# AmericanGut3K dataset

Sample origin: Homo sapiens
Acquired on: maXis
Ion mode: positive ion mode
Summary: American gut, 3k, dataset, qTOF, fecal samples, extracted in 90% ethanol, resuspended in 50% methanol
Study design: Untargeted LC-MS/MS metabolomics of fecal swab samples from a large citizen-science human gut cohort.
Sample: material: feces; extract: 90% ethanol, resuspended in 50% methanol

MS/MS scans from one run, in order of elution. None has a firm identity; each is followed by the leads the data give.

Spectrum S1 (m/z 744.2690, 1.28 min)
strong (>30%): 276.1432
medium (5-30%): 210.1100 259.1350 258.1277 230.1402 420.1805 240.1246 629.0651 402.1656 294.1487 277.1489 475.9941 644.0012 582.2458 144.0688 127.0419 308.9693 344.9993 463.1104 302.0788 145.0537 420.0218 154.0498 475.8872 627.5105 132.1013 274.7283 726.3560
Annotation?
Low-mass fragments fit 154.0498 C7H8NO3+.

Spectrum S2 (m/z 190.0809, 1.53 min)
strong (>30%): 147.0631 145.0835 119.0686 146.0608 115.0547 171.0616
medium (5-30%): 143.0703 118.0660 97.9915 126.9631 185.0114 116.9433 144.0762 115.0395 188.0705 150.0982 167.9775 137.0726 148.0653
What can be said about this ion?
Low-mass fragments fit 144.0762 C5H10N3O2+, 115.0547 C9H7+, 115.0395 C5H7O3+.

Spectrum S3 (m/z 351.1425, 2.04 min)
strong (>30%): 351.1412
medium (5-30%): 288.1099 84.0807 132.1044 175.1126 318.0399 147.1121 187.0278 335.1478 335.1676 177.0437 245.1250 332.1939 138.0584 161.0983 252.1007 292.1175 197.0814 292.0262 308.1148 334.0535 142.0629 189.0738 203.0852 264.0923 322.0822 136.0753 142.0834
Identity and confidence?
Low-mass fragments fit 136.0753 C8H10NO+, 84.0807 C5H10N+. Commonly read as 136.0753 (tyrosine immonium), 84.0807 (lysine or pipecolate immonium), though other structures fit.

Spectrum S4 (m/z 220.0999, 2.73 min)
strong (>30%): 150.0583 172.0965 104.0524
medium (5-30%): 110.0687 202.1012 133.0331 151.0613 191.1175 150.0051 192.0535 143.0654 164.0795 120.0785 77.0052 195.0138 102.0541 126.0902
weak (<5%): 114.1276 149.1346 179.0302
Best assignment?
Best ion formula, uncertain: C9H18NO3S+. The call may need more than this one scan.
Peak formulas, by exact mass: 77.0052 = C2H5OS+; 102.0541 = C4H8NO2+; 104.0524 = C4H10NS+; 114.1276 = C7H16N+; 150.0583 = C5H12NO2S+; 172.0965 = C8H14NO3+
Possible structures for C9H17NO3S [M+H]+ (probability): Met-C4:0, CCCC(=O)NC(CCSC)C(=O)O 0.26; not listed 0.74

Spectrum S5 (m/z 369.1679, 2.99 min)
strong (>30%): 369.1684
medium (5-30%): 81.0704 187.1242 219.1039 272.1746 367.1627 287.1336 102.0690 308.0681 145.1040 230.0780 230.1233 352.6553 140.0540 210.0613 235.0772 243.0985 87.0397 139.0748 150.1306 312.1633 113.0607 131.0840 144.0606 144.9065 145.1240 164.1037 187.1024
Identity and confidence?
The ion is C20H26NaO5+. This ion alone may not settle the call.

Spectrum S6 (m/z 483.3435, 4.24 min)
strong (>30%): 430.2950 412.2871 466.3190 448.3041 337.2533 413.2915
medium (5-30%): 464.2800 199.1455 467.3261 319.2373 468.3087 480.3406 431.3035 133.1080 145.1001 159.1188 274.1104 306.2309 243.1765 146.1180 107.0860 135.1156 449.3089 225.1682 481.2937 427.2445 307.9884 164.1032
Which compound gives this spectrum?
Likely formula C26H43NO6 ([M+NH4]+, ion C26H47N2O6+).

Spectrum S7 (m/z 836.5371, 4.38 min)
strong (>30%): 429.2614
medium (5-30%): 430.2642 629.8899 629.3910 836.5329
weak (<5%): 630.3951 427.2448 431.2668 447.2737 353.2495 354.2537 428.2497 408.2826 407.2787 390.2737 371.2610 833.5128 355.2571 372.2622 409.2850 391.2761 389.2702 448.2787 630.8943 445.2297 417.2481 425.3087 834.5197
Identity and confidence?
The ion is C48H76NaO10+. What was isolated is the M+1 isotope of that ion.

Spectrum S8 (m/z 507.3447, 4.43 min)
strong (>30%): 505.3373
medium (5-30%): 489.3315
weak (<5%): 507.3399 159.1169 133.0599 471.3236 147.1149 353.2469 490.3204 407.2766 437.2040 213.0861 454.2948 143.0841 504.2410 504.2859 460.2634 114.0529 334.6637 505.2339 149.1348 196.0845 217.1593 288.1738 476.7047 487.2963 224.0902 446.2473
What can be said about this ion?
Best ion formula, uncertain: C28H47N2O6+. This scan alone may not settle the call. Some main peaks are unassigned, so the spectrum may be mixed.

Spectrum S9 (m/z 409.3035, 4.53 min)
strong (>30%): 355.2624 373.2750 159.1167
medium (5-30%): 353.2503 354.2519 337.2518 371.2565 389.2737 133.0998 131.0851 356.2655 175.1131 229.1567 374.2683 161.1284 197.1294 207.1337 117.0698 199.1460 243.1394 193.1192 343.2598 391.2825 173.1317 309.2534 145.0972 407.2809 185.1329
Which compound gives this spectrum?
Low-mass fragments fit 161.1284 C7H17N2O2+, 159.1167 C12H15+, 145.0972 C6H13N2O2+, 131.0851 C10H11+, 117.0698 C9H9+.

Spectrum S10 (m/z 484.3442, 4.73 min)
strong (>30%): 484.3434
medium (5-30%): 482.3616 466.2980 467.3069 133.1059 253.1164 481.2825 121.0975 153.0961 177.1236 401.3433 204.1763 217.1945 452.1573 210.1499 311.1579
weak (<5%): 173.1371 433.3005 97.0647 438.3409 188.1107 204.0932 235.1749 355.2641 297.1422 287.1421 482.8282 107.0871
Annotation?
Low-mass fragments fit 121.0975 C4H13N2O2+, 97.0647 C6H9O+.

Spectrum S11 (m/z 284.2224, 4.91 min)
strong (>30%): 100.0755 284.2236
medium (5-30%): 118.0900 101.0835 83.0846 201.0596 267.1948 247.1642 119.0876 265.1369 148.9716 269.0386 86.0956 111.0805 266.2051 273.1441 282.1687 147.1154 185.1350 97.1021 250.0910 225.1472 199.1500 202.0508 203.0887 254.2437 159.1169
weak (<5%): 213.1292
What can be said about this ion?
Likely formula C16H29NO3 ([M+H]+, ion C16H30NO3+).
Peak formulas, by exact mass: 83.0846 = C6H11+; 86.0956 = C5H12N+; 97.1021 = C7H13+; 100.0755 = C5H10NO+; 111.0805 = C7H11O+; 267.1948 = C16H27O3+; 284.2236 = precursor
Possible structures for C16H31NO4 [M+H-H2O]+ (probability): CCCCCCCCC(O)CC(=O)NCCCCC(=O)O (in silico) 0.13; not listed 0.87

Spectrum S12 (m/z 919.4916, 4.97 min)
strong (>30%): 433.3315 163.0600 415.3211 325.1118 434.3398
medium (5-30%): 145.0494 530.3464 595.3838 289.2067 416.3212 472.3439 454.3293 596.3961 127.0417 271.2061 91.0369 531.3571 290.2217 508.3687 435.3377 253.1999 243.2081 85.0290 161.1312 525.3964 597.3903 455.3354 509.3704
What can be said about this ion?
Best ion formula, uncertain: C45H75O19+. Class: Steroids and steroid derivatives.
Peak formulas, by exact mass: 85.0290 = C4H5O2+; 145.0494 = C6H9O4+; 163.0600 = C6H11O5+; 271.2061 = C19H27O+; 415.3211 = C27H43O3+; 433.3315 = C27H45O4+; 434.3398 = C27H46O4+•; 454.3293 = C26H46O6+•; 509.3704 = C26H53O9+; 530.3464 = C28H50O9+•; 595.3838 = C33H55O9+
Possible structures for C45H74O19 [M+H]+ (probability): CC1=C(CCC(C)COC2OC(CO)C(O)C(O)C2O)OC2CC3C4CCC5CC(OC6OC(CO)C(O)C(O)C6OC6OC(CO)C(O)C(O)C6O)C(O)CC5(C)C4CCC3(C)C12 0.20; CC1CCC2(OC1)OC1CC3C4CCC5CC(OC6OC(CO)C(OC7OC(CO)C(O)C(O)C7O)C(O)C6OC6OC(CO)C(O)C(O)C6O)C(O)CC5(C)C4CCC3(C)C1C2C 0.09; not listed 0.71

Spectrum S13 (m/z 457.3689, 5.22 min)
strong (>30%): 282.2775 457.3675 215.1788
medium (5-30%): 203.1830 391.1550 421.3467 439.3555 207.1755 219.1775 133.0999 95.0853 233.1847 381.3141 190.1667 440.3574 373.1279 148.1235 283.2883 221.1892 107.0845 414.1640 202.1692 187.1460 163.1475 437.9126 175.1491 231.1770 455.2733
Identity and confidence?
The ion is C30H49O3+. This scan alone may not settle the call. Some main peaks are unassigned, so the spectrum may be mixed.

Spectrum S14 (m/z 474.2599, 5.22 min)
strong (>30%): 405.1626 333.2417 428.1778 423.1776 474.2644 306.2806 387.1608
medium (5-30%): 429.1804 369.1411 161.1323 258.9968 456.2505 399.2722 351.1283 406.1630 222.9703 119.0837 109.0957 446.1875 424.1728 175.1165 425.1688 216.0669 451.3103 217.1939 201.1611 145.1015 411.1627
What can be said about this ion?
Best ion formula, uncertain: C21H42NNaO7P+. This ion alone may not settle the call. Some main peaks are unassigned, so the spectrum may be mixed.

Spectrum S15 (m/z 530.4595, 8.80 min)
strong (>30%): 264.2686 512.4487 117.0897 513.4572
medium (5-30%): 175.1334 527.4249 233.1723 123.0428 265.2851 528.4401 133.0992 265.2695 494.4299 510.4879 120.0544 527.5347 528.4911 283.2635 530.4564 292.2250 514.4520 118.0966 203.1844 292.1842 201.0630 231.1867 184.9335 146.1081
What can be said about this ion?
Losses from the precursor: H2O to 512.4487.
